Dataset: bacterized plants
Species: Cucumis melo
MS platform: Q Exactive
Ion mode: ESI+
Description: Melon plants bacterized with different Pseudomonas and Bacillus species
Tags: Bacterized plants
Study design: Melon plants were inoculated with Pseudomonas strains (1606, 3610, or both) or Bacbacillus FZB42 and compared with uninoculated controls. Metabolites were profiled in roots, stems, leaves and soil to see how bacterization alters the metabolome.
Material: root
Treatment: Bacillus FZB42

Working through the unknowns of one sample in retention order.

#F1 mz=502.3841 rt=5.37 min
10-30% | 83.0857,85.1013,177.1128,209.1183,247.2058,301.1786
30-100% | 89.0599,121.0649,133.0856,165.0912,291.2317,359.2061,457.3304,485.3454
By mass alone: 121.0649 C8H9O+, 89.0599 C4H9O2+, 85.1013 C6H13+, 83.0857 C6H11+. Possible markers: 89.0599 (polyethylene glycol unit). Formula: undetermined. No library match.

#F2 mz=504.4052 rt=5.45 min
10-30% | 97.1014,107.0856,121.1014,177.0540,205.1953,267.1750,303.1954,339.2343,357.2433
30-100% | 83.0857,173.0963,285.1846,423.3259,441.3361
Formula candidates: C31H54NO4+ (78% of fragment height). Under C31H54NO4+: peaks explained: 441.3361 C29H45O3+, 423.3259 C29H43O2+, 303.1954 C19H27O3+, 267.1750 C19H23O+, 205.1953 C15H25+, 177.0540 C10H9O3+, 173.0963 C12H13O+, 121.1014 C9H13+, 107.0856 C8H11+, 97.1014 C7H13+, 83.0857 C6H11+. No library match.

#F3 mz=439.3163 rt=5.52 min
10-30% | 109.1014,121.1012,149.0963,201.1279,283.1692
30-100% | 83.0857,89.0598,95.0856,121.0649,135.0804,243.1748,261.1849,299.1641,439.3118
By mass alone: 149.0963 C10H13O+, 121.1012 C9H13+, 121.0649 C8H9O+, 109.1014 C8H13+, 95.0856 C7H11+, 89.0598 C4H9O2+, 83.0857 C6H11+. Possible markers: 89.0598 (polyethylene glycol unit). Formula: undetermined. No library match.

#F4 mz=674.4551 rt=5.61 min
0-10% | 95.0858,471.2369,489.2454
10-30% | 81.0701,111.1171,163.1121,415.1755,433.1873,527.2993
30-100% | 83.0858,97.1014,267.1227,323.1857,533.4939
By mass alone: 163.1121 C11H15O+, 111.1171 C8H15+, 97.1014 C7H13+, 95.0858 C7H11+, 83.0858 C6H11+, 81.0701 C6H9+. Formula: undetermined. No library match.

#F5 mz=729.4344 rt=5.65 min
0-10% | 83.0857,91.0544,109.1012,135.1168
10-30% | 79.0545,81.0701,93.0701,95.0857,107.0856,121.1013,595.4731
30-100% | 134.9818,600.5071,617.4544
By mass alone: 135.1168 C10H15+, 121.1013 C9H13+, 109.1012 C8H13+, 107.0856 C8H11+, 95.0857 C7H11+, 93.0701 C7H9+, 91.0544 C7H7+, 83.0857 C6H11+, 81.0701 C6H9+, 79.0545 C6H7+. Formula: undetermined. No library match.

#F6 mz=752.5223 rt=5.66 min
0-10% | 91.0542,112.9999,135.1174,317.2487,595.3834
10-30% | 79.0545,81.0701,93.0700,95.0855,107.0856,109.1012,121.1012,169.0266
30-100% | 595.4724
[M+NH4]+ of C42H71O8P; a weak lead is CCC=CCC=CCC=CCC=CCCCCC(=O)OC(COC(=O)CCCCCCCC=CCC=CCCCCCC)COP(=O)(O)OCC or something close to it. (p = 0.52).
Peak formulas, by exact mass: 317.2487: C21H33O2+; 169.0266: C4H10O5P+; 135.1174: C10H15+; 121.1012: C9H13+; 112.9999: CH6O4P+; 109.1012: C8H13+; 107.0856: C8H11+; 95.0855: C7H11+; 93.0700: C7H9+; 91.0542: C7H7+; 81.0701: C6H9+; 79.0545: C6H7+

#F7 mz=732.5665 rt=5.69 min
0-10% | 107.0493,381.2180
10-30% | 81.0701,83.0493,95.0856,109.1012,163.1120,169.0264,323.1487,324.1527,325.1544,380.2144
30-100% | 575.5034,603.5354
By mass alone: 163.1120 C11H15O+, 109.1012 C8H13+, 107.0493 C7H7O+, 95.0856 C7H11+, 83.0493 C5H7O+, 81.0701 C6H9+. Formula: undetermined. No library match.

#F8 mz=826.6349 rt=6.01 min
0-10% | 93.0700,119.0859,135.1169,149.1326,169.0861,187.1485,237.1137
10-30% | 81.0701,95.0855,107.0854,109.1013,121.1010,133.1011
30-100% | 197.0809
By mass alone: 149.1326 C11H17+, 135.1169 C10H15+, 133.1011 C10H13+, 121.1010 C9H13+, 119.0859 C9H11+, 109.1013 C8H13+, 107.0854 C8H11+, 95.0855 C7H11+, 93.0700 C7H9+, 81.0701 C6H9+. Formula: undetermined. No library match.
